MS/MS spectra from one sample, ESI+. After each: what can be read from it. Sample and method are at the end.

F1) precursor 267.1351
86.0970/5.4 = C5H12N+
87.0473/7.1
92.0581/6.4
93.0703/5.9 = C7H9+
107.0499/13.1 = C7H7O+
109.0765/6.3 = C6H9N2+
110.0715/5.3
111.0737/10.6
112.1045/8.6
113.0690/5.5
113.1083/6.0 = C6H13N2+
120.0809/100.0 = C8H10N+
127.0492/5.7
130.0613/10.1
133.0404/6.6 = C7H5N2O+
133.0843/6.8
136.0713/11.9
136.1100/5.2
137.0736/9.2
138.1286/11.7 = C9H16N+
146.0612/24.6 = C9H8NO+
146.0978/6.3
156.0750/10.8
166.0849/9.6
167.0939/11.4 = C9H13NO2+•
168.0905/6.0
171.0797/5.9 = C12H11O+
175.1215/14.5
176.1264/6.3
183.1512/7.1
185.1119/6.6
199.0366/7.9
211.1466/37.2
219.0578/6.0
229.1320/7.9
253.0524/8.7
ID: Tentatively H-Thr-Phe-OH, CC(O)C(N)C(=O)NC(Cc1ccccc1)C(=O)O or a related isomer (C13H18N2O4, [M+H]+). Likely class: Carboxylic acids and derivatives. A better scan would help confirm this. Confidence 0.53. RT 2.0 min.
Ranked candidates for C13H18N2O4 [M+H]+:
- H-Thr-Phe-OH, CC(O)C(N)C(=O)NC(Cc1ccccc1)C(=O)O (0.12)
- none of these (0.88)

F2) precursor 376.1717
84.0452/22.7 = C4H6NO+
86.0610/18.4 = C4H8NO+
86.0959/100.0 = C5H12N+
88.0389/14.2 = C3H6NO2+
102.0544/26.9 = C4H8NO2+
113.0688/17.0
118.0838/13.1
120.0808/14.9 = C8H10N+
129.0681/12.7
132.1022/39.3 = C6H14NO2+
139.0518/13.4
143.1171/16.2
150.0912/20.1 = C9H12NO+
155.0847/12.7
156.0747/19.3
166.0874/26.2 = C9H12NO2+
181.0622/91.9
182.0647/31.7
183.1159/24.1
187.1096/18.4 = C11H13N3+•
197.1291/12.8 = C10H17N2O2+
199.0735/45.5 = C11H9N3O+•
201.1225/34.4 = C9H17N2O3+
212.1279/12.8 = C11H18NO3+
214.1038/14.8 = C5H16N3O6+
216.1194/13.0
217.0862/17.7 = C13H13O3+
227.0626/17.2
228.0696/19.7
230.1393/34.7 = C11H20NO4+
231.1473/13.7
244.1205/13.0 = C14H16N2O2+•
247.1303/24.7 = C10H19N2O5+
262.1278/18.6 = C11H20NO6+
309.1776/20.6
341.1689/24.1
ID: Ion formula probably C15H26N3O8+. Confidence 0.53. RT 1.9 min.
Ranked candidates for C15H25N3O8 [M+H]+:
- Glu-Asp-Leu, CC(C)CC(NC(=O)C(CC(=O)O)NC(=O)C(N)CCC(=O)O)C(=O)O (0.17)
- Glu-Asp-Ile, CCC(C)C(NC(=O)C(CC(=O)O)NC(=O)C(N)CCC(=O)O)C(=O)O (0.08)
- Asp-Glu-Leu, CC(C)CC(NC(=O)C(CCC(=O)O)NC(=O)C(N)CC(=O)O)C(=O)O (0.06)
- Asp-Glu-Ile, CCC(C)C(NC(=O)C(CCC(=O)O)NC(=O)C(N)CC(=O)O)C(=O)O (0.05)
- none of these (0.64)

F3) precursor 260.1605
83.0634/8.9
84.0446/21.0 = C4H6NO+
84.0799/42.8 = C5H10N+
86.0964/100.0 = C5H12N+
101.0721/9.1
102.0541/13.4 = C4H8NO2+
110.0708/27.9 = C5H8N3+
112.0856/6.1
115.0082/6.3
116.0686/6.9
120.0774/7.9 = C3H10N3O2+
129.1010/11.6
129.1230/8.0
130.0836/6.3
131.0006/6.4
132.1017/95.4 = C6H14NO2+
133.1071/6.5
143.1197/33.8
144.1233/9.0
145.0589/6.7
146.0624/6.5
152.0641/6.8
157.1330/6.5 = C8H17N2O+
162.0949/6.3
163.0500/6.0
164.9732/9.1
169.1378/8.3
171.1147/14.6
175.1219/6.5
187.9674/6.9
189.1271/20.4 = C11H15N3+•
214.0441/6.8
225.1167/6.1
227.1109/9.7
252.0861/8.2
254.1629/6.9
ID: Ion C11H22N3O4+, likely [M+H]+ of C11H21N3O4; structure open. Likely class: Carboxylic acids and derivatives. Confidence 0.81. RT 1.9 min.
Ranked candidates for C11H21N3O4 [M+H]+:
- Gly-Ala-Ile, CCC(C)C(NC(=O)C(C)NC(=O)CN)C(=O)O (0.13)
- Gly-Ile-Ala, CCC(C)C(NC(=O)CN)C(=O)NC(C)C(=O)O (0.06)
- Ala-Gly-Ile, CCC(C)C(NC(=O)CNC(=O)C(C)N)C(=O)O (0.05)
- none of these (0.76)

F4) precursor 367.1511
84.0450/12.7 = C4H6NO+
84.0816/7.5 = C5H10N+
85.0289/8.8 = C4H5O2+
86.0602/8.1 = C4H8NO+
86.0965/22.1 = C5H12N+
110.0712/35.3
112.0401/12.1 = C5H6NO2+
116.0728/9.6
118.0658/11.8 = C8H8N+
120.0830/17.3
129.1026/16.3 = C6H13N2O+
130.0653/36.3 = C9H8N+
132.0809/13.5 = C9H10N+
144.0806/41.4 = C10H10N+
146.0608/40.7 = C9H8NO+
147.0673/7.5
156.0806/34.6 = C11H10N+
166.0879/9.2
168.0810/12.8 = C12H10N+
172.0586/10.6
178.1302/7.6
180.0814/7.8 = C13H10N+
183.0909/14.6 = C12H11N2+
188.0697/100.0
201.1037/10.5 = C12H13N2O+
212.1030/8.6
215.0845/9.5
217.1003/9.7
218.0631/13.8
223.1561/11.9 = C13H21NO2+•
229.1002/32.8
230.0905/10.5 = C9H14N2O5+•
247.1099/7.4
258.1125/14.1 = C15H16NO3+
276.1237/9.0 = C15H18NO4+
332.1138/11.3 = C17H18NO6+
ID: Ion C17H23N2O7+, likely [M+H]+ of C17H22N2O7; structure open. Confidence 0.88. RT 1.8 min.
Ranked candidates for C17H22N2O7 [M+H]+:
- 1-beta-D-Glucopyranosyl-L-tryptophan, NC(Cc1cn(C2OC(CO)C(O)C(O)C2O)c2ccccc12)C(=O)O (0.45)
- none of these (0.55)

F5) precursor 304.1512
85.0381/12.4
86.0959/100.0 = C5H12N+
88.0393/17.0 = C3H6NO2+
91.0583/11.7
98.0231/11.3 = C4H4NO2+
98.0602/10.8 = C5H8NO+
100.0754/19.6 = C5H10NO+
110.0698/20.2
117.0535/10.8
120.0792/27.8
122.0258/12.6
127.0506/48.1 = C5H7N2O2+
128.0317/11.9
129.1033/37.2 = C6H13N2O+
130.0660/19.6 = C9H8N+
132.1018/71.5 = C6H14NO2+
143.1185/41.2 = C7H15N2O+
145.0619/36.5 = C5H9N2O3+
147.1090/15.6
159.1111/50.2
175.0859/12.0 = C10H11N2O+
175.1178/12.6
176.0884/11.7
180.1076/10.6
184.0084/20.0
185.1632/23.5
189.1229/31.0 = C8H17N2O3+
200.1098/15.0
203.0941/12.7
216.1198/12.7
217.1380/41.9
235.1213/12.0
245.1283/64.8
246.1369/11.3
269.0311/11.5
287.2668/11.5
ID: Ion formula C12H22N3O6+; adduct and structure open. A better scan would help confirm this. Confidence 0.92. RT 1.8 min.
Ranked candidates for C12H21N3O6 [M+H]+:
- Asp-Gly-Leu, CC(C)CC(NC(=O)CNC(=O)C(N)CC(=O)O)C(=O)O (0.12)
- Gly-Asp-Leu, CC(C)CC(NC(=O)C(CC(=O)O)NC(=O)CN)C(=O)O (0.11)
- Asp-Gly-Ile, CCC(C)C(NC(=O)CNC(=O)C(N)CC(=O)O)C(=O)O (0.07)
- Gly-Asp-Ile, CCC(C)C(NC(=O)C(CC(=O)O)NC(=O)CN)C(=O)O (0.05)
- Leu-Gly-Asp, CC(C)CC(N)C(=O)NCC(=O)NC(CC(=O)O)C(=O)O (0.04)
- none of these (0.61)

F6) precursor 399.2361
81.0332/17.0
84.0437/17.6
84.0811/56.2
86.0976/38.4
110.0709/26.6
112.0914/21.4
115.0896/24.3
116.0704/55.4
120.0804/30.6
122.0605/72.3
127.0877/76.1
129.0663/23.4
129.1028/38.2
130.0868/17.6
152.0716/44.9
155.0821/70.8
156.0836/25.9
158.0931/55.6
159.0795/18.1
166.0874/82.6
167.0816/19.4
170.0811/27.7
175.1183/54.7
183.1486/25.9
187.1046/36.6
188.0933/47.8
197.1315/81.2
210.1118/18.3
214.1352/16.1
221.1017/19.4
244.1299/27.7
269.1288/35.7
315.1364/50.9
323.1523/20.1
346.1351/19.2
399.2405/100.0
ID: Small ions: 166.0874 C9H12NO2+, 152.0716 C8H10NO2+, 130.0868 C6H12NO2+, 129.1028 C6H13N2O+, 127.0877 C6H11N2O+, 122.0605 C7H8NO+, 120.0804 C8H10N+, 116.0704 C5H10NO2+, 110.0709 C5H8N3+, 84.0811 C5H10N+, 84.0437 C4H6NO+. Often a marker: 120.0804 (phenylalanine immonium), 110.0709 (histidine immonium), 84.0811 (lysine or pipecolate immonium); isomers are possible. No formula scored well. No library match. RT 1.9 min.

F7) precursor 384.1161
86.0596/3.8
86.0949/5.6
108.0422/4.8
110.0693/5.4
112.0381/5.9
119.0502/3.5
120.0799/15.8
127.0868/4.2 = C6H11N2O+
129.1000/9.3
130.0517/3.3
136.0728/37.7
138.0548/4.0
140.0716/4.8 = C7H10NO2+
155.0816/7.8 = C7H11N2O2+
162.0783/10.4 = C7H8N5+
166.0874/16.6 = C9H12NO2+
171.0793/6.9
173.1331/4.2
174.0784/3.7
177.1029/3.9
188.0528/9.9
192.0529/7.4
195.0743/3.4
198.0898/3.7
206.0681/6.5 = C8H8N5O2+
209.0927/3.8
215.1385/16.9
234.0596/15.6 = C6H10N4O6+•
252.0738/100.0 = C9H10N5O4+
253.0737/11.5 = C13H9N4O2+
255.1125/8.4
270.1476/3.4
286.1521/13.8
301.1182/29.6
331.1299/3.4
349.1383/4.2
ID: Likely S-N6-succinyladenosine, O=C(O)CC(Nc1ncnc2c1ncn2C1OC(CO)C(O)C1O)C(=O)O (C14H17N5O8, [M+H]+). Confidence 0.76. RT 1.8 min.
Ranked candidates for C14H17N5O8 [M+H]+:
- S-N6-succinyladenosine, O=C(O)CC(Nc1ncnc2c1ncn2C1OC(CO)C(O)C1O)C(=O)O (0.76)
- none of these (0.24)

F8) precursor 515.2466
84.0448/18.8 = C4H6NO+
84.0793/5.2
86.0952/24.9
97.0287/5.6 = C5H5O2+
102.0557/21.1 = C4H8NO2+
127.0871/10.4 = C6H11N2O+
129.0653/8.3 = C5H9N2O2+
129.1042/5.3
130.0492/10.9 = C5H8NO3+
141.1032/13.6 = C7H13N2O+
148.0602/22.0 = C5H10NO4+
152.1074/8.1 = C9H14NO+
155.0808/47.3
170.1165/5.9
186.1247/32.7 = C8H16N3O2+
187.1070/6.9
197.1281/22.7 = C10H17N2O2+
205.0914/5.0
213.0848/8.8
215.1088/6.0
215.1404/100.0 = C10H19N2O3+
216.1431/4.7
225.1193/8.4 = C6H17N4O5+
230.1369/5.7
241.0848/16.4
243.1327/13.2 = C9H17N5O3+•
244.1310/11.6
255.1154/4.6
259.0927/35.0
277.0980/4.3
302.1323/56.5
303.1364/11.5
330.9339/4.9
354.1618/4.5 = C11H24N5O8+
390.1849/4.9
459.2104/5.6 = C19H31N4O9+
ID: Ion formula probably C21H35N6O9+. Confidence 0.53. RT 1.8 min.

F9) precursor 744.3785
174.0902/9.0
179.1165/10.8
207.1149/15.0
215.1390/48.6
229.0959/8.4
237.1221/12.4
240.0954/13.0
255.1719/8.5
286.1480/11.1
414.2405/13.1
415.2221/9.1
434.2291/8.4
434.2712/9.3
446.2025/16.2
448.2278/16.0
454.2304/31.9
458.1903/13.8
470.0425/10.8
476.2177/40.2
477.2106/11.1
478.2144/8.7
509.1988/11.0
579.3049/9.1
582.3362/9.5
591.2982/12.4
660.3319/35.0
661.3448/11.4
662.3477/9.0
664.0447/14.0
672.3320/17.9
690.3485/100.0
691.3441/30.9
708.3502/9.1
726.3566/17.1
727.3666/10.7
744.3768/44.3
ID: Neutral losses: 3 H2O to 690.3485. No formula scored well. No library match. RT 1.9 min.

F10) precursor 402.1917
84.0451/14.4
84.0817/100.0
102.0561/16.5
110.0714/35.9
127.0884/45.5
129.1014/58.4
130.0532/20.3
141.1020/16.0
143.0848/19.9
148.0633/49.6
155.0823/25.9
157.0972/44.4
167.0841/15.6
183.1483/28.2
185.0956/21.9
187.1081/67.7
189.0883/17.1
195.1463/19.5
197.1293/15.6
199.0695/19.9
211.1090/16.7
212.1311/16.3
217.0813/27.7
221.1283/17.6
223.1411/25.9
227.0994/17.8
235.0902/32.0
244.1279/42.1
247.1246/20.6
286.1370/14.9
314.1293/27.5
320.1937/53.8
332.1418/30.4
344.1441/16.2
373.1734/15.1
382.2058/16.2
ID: Small ions: 84.0817 C5H10N+, 84.0451 C4H6NO+. Often a marker: 84.0817 (lysine or pipecolate immonium); isomers are possible. No formula scored well. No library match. RT 1.8 min.

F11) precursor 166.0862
77.0372/8.0
79.0538/4.6 = C6H7+
84.9590/28.0
91.0527/6.4
93.0699/9.1 = C7H9+
102.9696/7.3
103.0541/56.2 = C8H7+
104.0568/7.4
118.0643/3.8
119.0733/5.1
120.0807/100.0 = C8H10N+ phenylalanine immonium
121.0819/11.7
ID: Likely Phenylalanine, NC(Cc1ccccc1)C(=O)O (C9H11NO2, [M+H]+). Confidence 0.86. RT 1.8 min.
Ranked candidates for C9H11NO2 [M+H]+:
- Phenylalanine, NC(Cc1ccccc1)C(=O)O (0.86)
- none of these (0.14)

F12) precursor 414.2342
86.0969/19.1 = C5H12N+
95.0593/8.2
102.0547/10.2 = C4H8NO2+
104.0515/8.6
116.0713/9.6 = C5H10NO2+
127.0873/23.3 = C6H11N2O+
129.0657/8.8 = C5H9N2O2+
130.0508/20.0 = C5H8NO3+
139.0962/7.7
143.1154/24.5
147.0759/40.1 = C5H11N2O3+
150.0556/8.4 = C8H8NO2+
155.0809/100.0 = C7H11N2O2+
156.0790/12.7
166.0879/9.8
181.1012/11.8 = C14H13+
183.1175/7.3 = C14H15+
187.0840/10.6
187.1090/34.5 = C8H15N2O3+
188.1125/8.9
195.1129/7.6 = C10H15N2O2+
208.1105/7.9
209.0903/9.3
215.1402/13.5 = C10H19N2O3+
232.0936/8.6 = C8H14N3O5+
235.1122/7.2
240.1365/9.1
240.1723/11.4
244.1331/12.9 = C15H18NO2+
268.1333/8.2
268.1660/15.7 = C13H22N3O3+
283.1883/8.0 = C11H27N2O6+
286.1566/15.3 = C16H20N3O2+
317.1874/7.5
361.1431/7.5
414.2355/14.9 = precursor
ID: Ion formula probably C18H32N5O6+. A better scan would help confirm this. Confidence 0.75. RT 1.8 min.
Ranked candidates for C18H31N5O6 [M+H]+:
- CC(C)CC(NC(=O)CNC(=O)C1CCCN1)C(=O)NC(CCC(N)=O)C(=O)O (0.14)
- none of these (0.86)

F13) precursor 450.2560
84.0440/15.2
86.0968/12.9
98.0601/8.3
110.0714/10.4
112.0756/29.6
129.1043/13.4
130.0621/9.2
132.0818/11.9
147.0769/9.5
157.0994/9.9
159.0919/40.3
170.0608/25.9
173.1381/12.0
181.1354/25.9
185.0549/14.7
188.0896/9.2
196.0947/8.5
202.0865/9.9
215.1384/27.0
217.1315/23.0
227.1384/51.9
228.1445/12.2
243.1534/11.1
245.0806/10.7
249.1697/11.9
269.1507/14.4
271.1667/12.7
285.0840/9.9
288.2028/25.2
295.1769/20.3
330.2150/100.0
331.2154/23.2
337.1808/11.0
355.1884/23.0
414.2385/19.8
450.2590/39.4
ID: Neutral losses: C6H10O5 to 288.2028. Small ions: 159.0919 C10H11N2+, 132.0818 C9H10N+, 86.0968 C5H12N+, 84.0440 C4H6NO+. Often a marker: 159.0919 (tryptophan immonium), 84.0440 (glutamate or glutamine fragment); isomers are possible. No formula scored well. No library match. RT 1.8 min.

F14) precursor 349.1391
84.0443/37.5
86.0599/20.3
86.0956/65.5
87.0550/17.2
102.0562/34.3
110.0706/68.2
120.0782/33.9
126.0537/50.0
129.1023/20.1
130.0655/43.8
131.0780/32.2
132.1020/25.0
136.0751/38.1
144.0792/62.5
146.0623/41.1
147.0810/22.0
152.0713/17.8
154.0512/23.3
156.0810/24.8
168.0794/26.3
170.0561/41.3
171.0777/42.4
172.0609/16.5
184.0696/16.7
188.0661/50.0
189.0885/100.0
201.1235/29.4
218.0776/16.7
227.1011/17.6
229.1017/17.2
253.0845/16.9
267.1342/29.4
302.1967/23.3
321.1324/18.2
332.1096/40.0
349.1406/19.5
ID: Ion formula C17H21N2O6+; adduct and structure open. A better scan would help confirm this. RT 1.9 min.

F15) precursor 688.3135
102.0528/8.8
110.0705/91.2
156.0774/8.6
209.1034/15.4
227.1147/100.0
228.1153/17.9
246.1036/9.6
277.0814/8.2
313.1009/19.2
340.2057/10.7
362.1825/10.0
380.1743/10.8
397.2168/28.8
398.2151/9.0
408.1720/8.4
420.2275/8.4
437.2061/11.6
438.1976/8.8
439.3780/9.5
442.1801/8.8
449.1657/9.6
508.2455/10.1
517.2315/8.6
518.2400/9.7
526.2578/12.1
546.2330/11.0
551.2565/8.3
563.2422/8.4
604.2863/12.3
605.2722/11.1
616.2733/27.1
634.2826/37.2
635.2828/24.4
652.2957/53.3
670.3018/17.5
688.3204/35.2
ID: Neutral losses: H2O to 670.3018, 2 H2O to 652.2957, 3 H2O to 634.2826. No formula scored well. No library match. RT 1.8 min.

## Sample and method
Acquired on: maXis
This injection: run type: medium control; method: polar C18 reverse phase, positive ESI, maXis Q-ToF; time: 72 h anaerobic incubation; extract: methanol
Project: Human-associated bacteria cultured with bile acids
